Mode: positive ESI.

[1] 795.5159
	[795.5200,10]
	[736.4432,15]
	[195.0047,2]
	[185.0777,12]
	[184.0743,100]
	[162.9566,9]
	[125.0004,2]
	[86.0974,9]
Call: Small ions: 86.0974 C5H12N+. The spectrum may be mixed. Retention 8.6 min. Energy setting: 25.

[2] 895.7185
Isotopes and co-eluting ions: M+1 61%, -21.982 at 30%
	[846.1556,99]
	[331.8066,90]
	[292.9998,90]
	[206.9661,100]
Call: Composition C55H100KO6+; not identified further. This ion alone may not settle the call. Retention 6.8 min. Energy setting: 25.

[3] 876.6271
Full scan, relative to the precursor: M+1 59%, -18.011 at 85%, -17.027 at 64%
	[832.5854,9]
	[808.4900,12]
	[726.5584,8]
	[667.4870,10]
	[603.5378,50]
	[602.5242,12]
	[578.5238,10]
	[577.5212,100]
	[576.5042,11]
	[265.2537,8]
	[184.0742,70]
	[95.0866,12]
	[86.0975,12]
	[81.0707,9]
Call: Small ions: 95.0866 C7H11+, 86.0975 C5H12N+, 81.0707 C6H9+. Retention 8.8 min. Energy setting: 25.

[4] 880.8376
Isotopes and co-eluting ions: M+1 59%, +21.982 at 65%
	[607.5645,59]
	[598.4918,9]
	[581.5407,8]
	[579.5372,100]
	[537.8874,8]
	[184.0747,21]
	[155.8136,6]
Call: Composition C55H110NO6+; not identified further. Retention 6.0 min. Energy setting: 25.

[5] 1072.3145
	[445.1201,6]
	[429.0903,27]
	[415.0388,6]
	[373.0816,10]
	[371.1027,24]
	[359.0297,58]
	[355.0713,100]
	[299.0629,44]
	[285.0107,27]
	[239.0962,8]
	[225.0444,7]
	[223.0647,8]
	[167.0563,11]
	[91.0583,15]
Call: Likely siloxane background ion. (p = 0.95). Retention 10.9 min. Energy setting: 25.

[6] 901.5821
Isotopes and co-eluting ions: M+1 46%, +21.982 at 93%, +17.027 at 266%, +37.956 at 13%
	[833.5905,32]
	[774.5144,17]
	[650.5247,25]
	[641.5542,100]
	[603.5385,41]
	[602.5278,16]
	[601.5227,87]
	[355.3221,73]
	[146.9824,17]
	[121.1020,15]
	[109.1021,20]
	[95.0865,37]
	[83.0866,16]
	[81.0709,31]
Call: Small ions: 121.1020 C9H13+, 109.1021 C8H13+, 95.0865 C7H11+, 83.0866 C6H11+, 81.0709 C6H9+. Retention 9.6 min. Energy setting: 25.

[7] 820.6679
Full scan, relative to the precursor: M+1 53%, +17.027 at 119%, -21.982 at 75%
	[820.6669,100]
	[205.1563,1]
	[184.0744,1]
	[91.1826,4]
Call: Composition C47H91NNaO8+; not identified further. This ion alone may not settle the call. Retention 13.4 min. Energy setting: 25.

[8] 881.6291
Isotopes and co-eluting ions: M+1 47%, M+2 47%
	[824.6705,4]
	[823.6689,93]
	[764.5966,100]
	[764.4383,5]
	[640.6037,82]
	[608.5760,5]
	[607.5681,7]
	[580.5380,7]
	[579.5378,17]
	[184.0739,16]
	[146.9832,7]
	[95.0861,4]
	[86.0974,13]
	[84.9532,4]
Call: Ion formula probably C52H85N2O9+. This spectrum alone may not be enough to confirm it. Retention 13.1 min. Energy setting: 25.

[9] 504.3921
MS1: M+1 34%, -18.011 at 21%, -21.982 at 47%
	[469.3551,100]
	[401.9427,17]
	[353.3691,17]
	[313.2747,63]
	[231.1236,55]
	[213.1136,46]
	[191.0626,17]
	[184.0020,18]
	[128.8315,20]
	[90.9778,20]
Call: Ion C27H54NO7+, likely [M+NH4]+ of C27H50O7; structure open. Retention 7.3 min. Energy setting: 25.

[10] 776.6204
	[776.6171,6] <C43H87NO8P+ (precursor)>
	[767.4354,5]
	[766.9359,6]
	[353.0666,7]
	[352.0627,85]
	[334.0530,2]
	[264.0469,2]
	[242.0648,4]
	[226.0700,3]
	[184.0741,100] <C5H15NO4P+>
	[132.9881,8]
	[120.0040,4]
	[86.0969,3]
Call: Ion C43H87NO8P+, likely [M+H]+ of C43H86NO8P; structure open. (p = 0.83) The spectrum may be mixed. Retention 11.8 min. Energy setting: 25.

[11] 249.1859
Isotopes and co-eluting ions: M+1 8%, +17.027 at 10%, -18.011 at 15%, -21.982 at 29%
	[249.1863,100] <C16H25O2+ (precursor)>
	[231.2128,22]
	[231.1763,17] <C16H23O+>
	[221.1908,25]
	[203.1800,25]
	[180.8955,17]
	[147.1175,15] <C11H15+>
	[137.0972,13] <C9H13O+>
	[133.1020,18] <C10H13+>
	[121.1019,11] <C9H13+>
	[119.0861,16] <C9H11+>
	[95.0862,14] <C7H11+>
	[93.0709,13] <C7H9+>
	[81.0708,16] <C6H9+>
Call: Composition C16H25O2+; not identified further. (p = 1.00). Retention 7.5 min. Energy setting: 25.

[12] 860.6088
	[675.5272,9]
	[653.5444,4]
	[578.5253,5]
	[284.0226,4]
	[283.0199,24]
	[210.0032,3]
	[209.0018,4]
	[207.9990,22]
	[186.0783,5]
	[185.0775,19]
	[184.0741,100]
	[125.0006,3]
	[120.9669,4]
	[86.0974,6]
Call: Likely the lipid PC 42:8 (C50H84NO8P, [M+H]+). The selected precursor is its M+2 isotope peak. (p = 0.70) The spectrum may be mixed. Retention 9.0 min. Energy setting: 25.

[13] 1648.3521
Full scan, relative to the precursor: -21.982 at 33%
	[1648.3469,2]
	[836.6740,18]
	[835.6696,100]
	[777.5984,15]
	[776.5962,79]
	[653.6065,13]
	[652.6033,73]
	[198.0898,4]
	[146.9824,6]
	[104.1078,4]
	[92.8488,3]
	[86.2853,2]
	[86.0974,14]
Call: Ion formula probably C94H186N4NaO12P2+. This ion alone may not settle the call. Some main peaks are unassigned, so the spectrum may be mixed. Retention 12.4 min. Energy setting: 25.

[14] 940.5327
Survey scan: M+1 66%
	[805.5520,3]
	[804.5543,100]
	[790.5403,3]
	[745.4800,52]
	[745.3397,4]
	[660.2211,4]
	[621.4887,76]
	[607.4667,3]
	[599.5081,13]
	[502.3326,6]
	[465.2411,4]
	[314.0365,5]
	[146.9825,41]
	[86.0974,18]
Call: Ion formula probably C47H84KNO13P+. This ion alone may not settle the call. Retention 8.4 min. Energy setting: 25.

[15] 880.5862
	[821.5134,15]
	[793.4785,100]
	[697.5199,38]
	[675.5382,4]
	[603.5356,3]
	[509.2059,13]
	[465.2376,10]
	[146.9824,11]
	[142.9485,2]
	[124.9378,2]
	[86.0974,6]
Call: Composition C50H84NNaO8P+; not identified further. The spectrum may be mixed. Retention 9.0 min. Energy setting: 25.

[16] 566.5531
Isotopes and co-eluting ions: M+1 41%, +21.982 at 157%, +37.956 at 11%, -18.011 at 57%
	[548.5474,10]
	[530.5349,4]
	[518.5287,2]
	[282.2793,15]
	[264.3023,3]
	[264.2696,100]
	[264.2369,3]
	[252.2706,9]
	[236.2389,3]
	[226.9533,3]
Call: Composition C36H72NO3+; not identified further. Retention 11.6 min. Energy setting: 25.

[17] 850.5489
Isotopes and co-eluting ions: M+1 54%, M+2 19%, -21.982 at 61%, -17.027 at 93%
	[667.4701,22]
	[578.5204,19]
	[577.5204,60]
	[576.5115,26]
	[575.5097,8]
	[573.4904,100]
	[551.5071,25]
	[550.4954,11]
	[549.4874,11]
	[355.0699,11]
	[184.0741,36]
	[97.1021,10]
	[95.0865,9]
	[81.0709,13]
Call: Ion formula probably C43H81NO13P+. This ion alone may not settle the call. Retention 7.0 min. Energy setting: 25.

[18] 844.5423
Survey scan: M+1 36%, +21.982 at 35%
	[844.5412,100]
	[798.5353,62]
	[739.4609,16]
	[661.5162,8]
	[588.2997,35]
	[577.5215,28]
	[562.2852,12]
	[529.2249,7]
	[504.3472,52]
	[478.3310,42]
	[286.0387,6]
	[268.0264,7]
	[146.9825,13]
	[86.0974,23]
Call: Small ions: 86.0974 C5H12N+. Retention 10.1 min. Energy setting: 25.

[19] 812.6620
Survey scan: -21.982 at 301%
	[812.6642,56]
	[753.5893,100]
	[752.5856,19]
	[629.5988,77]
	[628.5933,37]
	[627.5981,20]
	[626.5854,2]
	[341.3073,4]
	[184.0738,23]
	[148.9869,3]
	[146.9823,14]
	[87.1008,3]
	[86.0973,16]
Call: Neutral losses: C3H9N to 753.5893. Small ions: 86.0973 C5H12N+. Retention 12.5 min. Energy setting: 25.

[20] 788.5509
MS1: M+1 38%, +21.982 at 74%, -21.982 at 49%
	[788.5562,5] <C42H79NO10P+ (precursor)>
	[692.7341,3]
	[689.2047,3]
	[642.7145,3]
	[520.2743,22]
	[502.2625,52] <C24H41NO8P+>
	[484.2530,5]
	[395.2557,9]
	[339.2958,3]
	[184.0742,49] <C5H15NO4P+>
	[148.0046,100]
	[83.8909,3]
	[82.0903,3]
Call: Ion formula probably C42H79NO10P+. Class: Glycerophospholipids. This scan alone may not settle the call. (p = 0.88). Retention 6.5 min. Energy setting: 25.

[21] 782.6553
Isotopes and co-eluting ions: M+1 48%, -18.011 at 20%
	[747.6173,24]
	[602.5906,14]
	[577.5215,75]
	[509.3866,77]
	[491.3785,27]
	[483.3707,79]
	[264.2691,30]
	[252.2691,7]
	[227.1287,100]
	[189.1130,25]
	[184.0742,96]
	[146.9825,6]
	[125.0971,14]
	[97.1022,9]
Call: Small ions: 125.0971 C8H13O+, 97.1022 C7H13+. Retention 12.6 min. Energy setting: 25.

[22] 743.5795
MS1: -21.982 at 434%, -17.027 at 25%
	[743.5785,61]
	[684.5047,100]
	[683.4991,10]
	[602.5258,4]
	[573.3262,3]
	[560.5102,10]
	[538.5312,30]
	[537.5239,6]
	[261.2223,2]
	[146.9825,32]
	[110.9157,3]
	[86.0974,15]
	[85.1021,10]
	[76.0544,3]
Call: Small ions: 86.0974 C5H12N+, 85.1021 C6H13+. Retention 10.8 min. Energy setting: 25.

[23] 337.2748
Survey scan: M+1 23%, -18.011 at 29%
	[313.1102,26]
	[279.2328,100]
	[233.2248,26]
	[137.1324,28]
	[135.1176,28] <C10H15+>
	[130.1634,25]
	[109.1021,53] <C8H13+>
	[95.0866,91] <C7H11+>
	[81.0706,38] <C6H9+>
Call: Composition C21H37O3+; not identified further. (p = 1.00). Retention 5.8 min. Energy setting: 25.

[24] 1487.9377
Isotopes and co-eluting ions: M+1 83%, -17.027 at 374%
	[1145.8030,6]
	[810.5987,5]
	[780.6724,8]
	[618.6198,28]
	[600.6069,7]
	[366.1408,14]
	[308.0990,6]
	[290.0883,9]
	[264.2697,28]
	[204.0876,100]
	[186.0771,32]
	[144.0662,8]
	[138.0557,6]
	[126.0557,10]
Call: Small ions: 144.0662 C6H10NO3+, 126.0557 C6H8NO2+. Retention 11.3 min. Energy setting: 25.

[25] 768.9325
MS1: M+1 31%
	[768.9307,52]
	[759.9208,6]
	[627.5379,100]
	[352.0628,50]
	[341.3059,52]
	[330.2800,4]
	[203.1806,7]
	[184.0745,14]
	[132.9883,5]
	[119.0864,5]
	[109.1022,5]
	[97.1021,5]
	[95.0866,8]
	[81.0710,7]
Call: Small ions: 95.0866 C7H11+, 81.0710 C6H9+. Retention 11.3 min. Energy setting: 25.

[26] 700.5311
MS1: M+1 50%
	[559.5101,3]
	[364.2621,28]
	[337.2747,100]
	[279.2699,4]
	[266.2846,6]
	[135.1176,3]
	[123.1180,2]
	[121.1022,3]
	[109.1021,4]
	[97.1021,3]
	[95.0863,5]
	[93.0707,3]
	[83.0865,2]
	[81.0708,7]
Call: Composition C39H75NO7P+; not identified further. Retention 10.2 min. Energy setting: 25.

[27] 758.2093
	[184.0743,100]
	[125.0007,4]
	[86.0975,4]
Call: Ranked ion formulas (unconfirmed): C32H41NO18P+ (93% of fragment height); C37H37NNaO15+ (93% of fragment height). The spectrum may be mixed. Retention 9.3 min. Energy setting: 25.

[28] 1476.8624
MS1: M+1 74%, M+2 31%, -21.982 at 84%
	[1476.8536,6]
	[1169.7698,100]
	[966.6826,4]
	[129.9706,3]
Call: Ion C71H127N3NaO27+, likely [M+Na]+ of C71H127N3O27; structure open. Class: Sphingolipids. This ion alone may not settle the call. (p = 0.75). Retention 9.7 min. Energy setting: 25.

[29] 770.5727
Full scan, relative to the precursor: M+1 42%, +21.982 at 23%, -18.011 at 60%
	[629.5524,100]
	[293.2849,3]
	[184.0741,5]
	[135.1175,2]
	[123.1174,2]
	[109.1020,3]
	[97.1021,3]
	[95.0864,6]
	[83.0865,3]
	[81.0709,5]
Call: Composition C43H81NO8P+; not identified further. Retention 10.8 min. Energy setting: 25.

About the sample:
Sample origin: Mus musculus
Acquired on: Thermo Q Exactive Plus Orbitrap
Treatment: normal diet
Genotype: LBP overexpression knock-in (LBP KI/KI)
Material: liver
Method: positive mode, reversed phase C18
Time: 16 weeks
Sample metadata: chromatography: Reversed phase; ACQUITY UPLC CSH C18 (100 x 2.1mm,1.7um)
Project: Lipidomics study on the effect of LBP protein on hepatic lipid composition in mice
